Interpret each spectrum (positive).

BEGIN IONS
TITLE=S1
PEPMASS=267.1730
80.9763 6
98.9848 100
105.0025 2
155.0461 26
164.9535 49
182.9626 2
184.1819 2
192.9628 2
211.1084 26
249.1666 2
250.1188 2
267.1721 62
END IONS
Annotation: [M+H]+ of C12H27O4P; best candidate, uncertain: Tributyl phosphate, CCCCOP(=O)(OCCCC)OCCCC. Likely class: Organic phosphoric acids and derivatives. A better scan would help confirm this. (p = 0.67). tR 1.2 min.
Structure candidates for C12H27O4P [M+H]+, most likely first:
  0.67 Tributyl phosphate, CCCCOP(=O)(OCCCC)OCCCC
  0.05 Triisobutyl phosphate, CC(C)COP(=O)(OCC(C)C)OCC(C)C
  0.28 not listed
Peak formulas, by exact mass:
  98.9848 H4O4P+
  155.0461 C4H12O4P+
  211.1084 C8H20O4P+
  267.1721 C12H28O4P+ precursor

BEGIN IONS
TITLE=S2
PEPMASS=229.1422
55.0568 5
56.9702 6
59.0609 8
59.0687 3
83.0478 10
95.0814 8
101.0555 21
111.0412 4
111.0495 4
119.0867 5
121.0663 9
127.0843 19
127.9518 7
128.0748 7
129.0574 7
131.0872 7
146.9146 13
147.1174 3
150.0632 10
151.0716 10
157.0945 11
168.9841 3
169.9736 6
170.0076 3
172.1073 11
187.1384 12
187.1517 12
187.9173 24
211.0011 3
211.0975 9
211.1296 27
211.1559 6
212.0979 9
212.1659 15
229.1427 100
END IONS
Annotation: Tentative composition C12H21O4+. This spectrum alone may not be enough to confirm it. tR 1.1 min.

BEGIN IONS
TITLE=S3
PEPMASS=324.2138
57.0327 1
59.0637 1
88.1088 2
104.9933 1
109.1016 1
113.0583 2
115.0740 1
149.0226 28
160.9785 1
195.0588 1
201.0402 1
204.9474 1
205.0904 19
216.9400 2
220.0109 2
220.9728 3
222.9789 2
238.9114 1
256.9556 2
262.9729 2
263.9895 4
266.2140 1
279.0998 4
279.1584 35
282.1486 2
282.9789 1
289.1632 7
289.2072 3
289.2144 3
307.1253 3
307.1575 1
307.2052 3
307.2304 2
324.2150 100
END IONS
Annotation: Tentative composition C18H30NO4+. A better scan would help confirm this. (p = 0.82). tR 0.9 min.
Peak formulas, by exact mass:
  149.0226 C8H5O3+
  279.1584 C16H23O4+
  324.2150 C18H30NO4+ precursor

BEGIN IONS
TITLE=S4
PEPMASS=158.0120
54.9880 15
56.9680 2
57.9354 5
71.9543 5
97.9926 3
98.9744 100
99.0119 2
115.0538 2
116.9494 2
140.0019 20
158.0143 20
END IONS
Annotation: Likely inorganic or metal-containing ion. (p = 0.80). tR 1.2 min.

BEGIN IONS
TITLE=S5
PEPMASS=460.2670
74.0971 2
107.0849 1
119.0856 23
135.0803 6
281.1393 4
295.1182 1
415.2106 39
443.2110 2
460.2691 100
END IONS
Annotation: Tentative composition C26H38NO6+. (p = 0.59). tR 0.6 min.
Peak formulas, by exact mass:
  74.0971 C4H12N+
  119.0856 C9H11+
  135.0803 C9H11O+
  281.1393 C15H21O5+
  415.2106 C24H31O6+
  460.2691 C26H38NO6+ precursor

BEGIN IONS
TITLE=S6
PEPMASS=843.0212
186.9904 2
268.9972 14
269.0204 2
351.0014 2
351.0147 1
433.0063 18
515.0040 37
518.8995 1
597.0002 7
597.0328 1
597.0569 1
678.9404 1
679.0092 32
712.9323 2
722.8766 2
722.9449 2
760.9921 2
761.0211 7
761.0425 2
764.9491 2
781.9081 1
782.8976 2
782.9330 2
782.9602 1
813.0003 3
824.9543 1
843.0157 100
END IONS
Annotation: Likely salt cluster ion: C20H30O20Na11+. (p = 0.83). tR 0.4 min.

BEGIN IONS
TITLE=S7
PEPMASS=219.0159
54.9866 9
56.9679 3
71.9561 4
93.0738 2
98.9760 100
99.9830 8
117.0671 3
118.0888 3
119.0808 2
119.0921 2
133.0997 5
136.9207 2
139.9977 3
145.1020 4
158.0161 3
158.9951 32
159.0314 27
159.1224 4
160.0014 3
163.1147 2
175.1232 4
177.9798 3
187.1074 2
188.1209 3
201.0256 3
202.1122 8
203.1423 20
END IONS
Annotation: Likely calcium adduct ion: CaC4H9N3O5+. (p = 0.62). tR 0.9 min.

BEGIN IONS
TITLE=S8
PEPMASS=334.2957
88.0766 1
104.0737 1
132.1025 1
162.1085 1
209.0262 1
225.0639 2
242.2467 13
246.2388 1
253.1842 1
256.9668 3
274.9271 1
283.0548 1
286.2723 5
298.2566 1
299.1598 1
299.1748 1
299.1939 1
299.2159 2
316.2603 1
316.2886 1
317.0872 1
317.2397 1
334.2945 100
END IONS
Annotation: Ion C18H40NO4+, likely [M+H]+ of C18H39NO4; structure open. A better scan would help confirm this. (p = 0.88). tR 0.8 min.
Structure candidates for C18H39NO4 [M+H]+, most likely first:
  0.11 CCCCCCCCCCCC[N+]([O-])(CCO)CCOCCO (in silico)
  0.10 3-[2,3-dihydroxypropyl(dodecyl)amino]propane-1,2-diol, CCCCCCCCCCCCN(CC(O)CO)CC(O)CO
  0.79 not listed
Peak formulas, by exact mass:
  88.0766 C4H10NO+
  132.1025 C6H14NO2+
  242.2467 C15H32NO+
  286.2723 C17H36NO2+
  334.2945 C18H40NO4+ precursor

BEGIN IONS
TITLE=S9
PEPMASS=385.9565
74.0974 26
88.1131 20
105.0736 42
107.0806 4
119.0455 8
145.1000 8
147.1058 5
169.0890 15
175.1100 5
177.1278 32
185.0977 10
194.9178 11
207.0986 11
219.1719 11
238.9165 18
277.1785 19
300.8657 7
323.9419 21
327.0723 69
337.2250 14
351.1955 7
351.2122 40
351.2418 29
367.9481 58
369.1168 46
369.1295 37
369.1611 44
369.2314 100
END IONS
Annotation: Losses from the precursor: H2O to 367.9481. Low-mass fragments fit 88.1131 C5H14N+, 74.0974 C4H12N+. tR 0.6 min.

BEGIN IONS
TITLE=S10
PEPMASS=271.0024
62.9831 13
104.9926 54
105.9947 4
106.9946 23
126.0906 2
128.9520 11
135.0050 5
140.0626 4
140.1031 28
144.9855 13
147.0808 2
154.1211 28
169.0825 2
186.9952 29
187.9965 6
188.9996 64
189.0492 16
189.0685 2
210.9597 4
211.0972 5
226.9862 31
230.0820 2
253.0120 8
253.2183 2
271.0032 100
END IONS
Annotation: Candidate ion formulas, none certain: C10H8FN2O2S2+ (score 0.68, explains 55%). Top candidate: [M+H]+ of C10H7FN2O2S2. Assuming C10H8FN2O2S2+: peaks explained: 144.9855 C4H2FN2OS+, 104.9926 C2H2FN2S+. tR 0.4 min.

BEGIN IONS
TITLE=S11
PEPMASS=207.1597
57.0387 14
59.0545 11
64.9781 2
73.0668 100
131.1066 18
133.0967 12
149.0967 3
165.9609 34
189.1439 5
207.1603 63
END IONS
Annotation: Tentative composition C10H23O4+. A better scan would help confirm this. tR 0.5 min.

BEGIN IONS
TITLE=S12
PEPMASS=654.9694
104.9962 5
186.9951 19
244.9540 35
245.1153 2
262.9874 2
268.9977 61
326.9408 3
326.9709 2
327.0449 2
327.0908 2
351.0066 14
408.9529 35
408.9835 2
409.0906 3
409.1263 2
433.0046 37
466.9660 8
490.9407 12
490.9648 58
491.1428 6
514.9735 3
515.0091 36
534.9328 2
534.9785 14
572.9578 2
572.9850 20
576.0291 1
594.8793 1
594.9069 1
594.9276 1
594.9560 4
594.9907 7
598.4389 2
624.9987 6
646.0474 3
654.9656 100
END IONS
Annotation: Likely salt cluster ion: C14H21O14ClNa9+. (p = 0.64). tR 0.4 min.

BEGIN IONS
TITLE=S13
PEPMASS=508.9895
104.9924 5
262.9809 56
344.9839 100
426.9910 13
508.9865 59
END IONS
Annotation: Likely inorganic or metal-containing ion. (p = 0.80). tR 0.4 min.

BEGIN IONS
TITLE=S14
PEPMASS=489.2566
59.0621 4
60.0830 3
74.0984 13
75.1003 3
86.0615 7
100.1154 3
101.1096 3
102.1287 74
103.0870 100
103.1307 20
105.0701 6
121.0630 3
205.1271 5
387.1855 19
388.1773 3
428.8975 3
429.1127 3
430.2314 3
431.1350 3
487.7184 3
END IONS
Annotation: Low-mass fragments fit 105.0701 C8H9+, 103.0870 C4H11N2O+, 102.1287 C6H16N+. tR 0.6 min.

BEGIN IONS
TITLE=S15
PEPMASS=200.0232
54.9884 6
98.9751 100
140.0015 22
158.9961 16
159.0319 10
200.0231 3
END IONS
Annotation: Likely calcium adduct ion: CaC6H10NO4+. (p = 0.80). tR 1.0 min.

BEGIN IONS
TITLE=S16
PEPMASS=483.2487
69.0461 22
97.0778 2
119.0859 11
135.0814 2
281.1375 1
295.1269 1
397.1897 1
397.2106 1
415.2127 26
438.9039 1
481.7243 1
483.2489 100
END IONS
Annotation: Low-mass fragments fit 135.0814 C9H11O+, 119.0859 C9H11+. tR 0.7 min.

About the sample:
Organism or sample type: Mus musculus
Run type: standard
Strain: C57BL/6
Material: lipid standards
Data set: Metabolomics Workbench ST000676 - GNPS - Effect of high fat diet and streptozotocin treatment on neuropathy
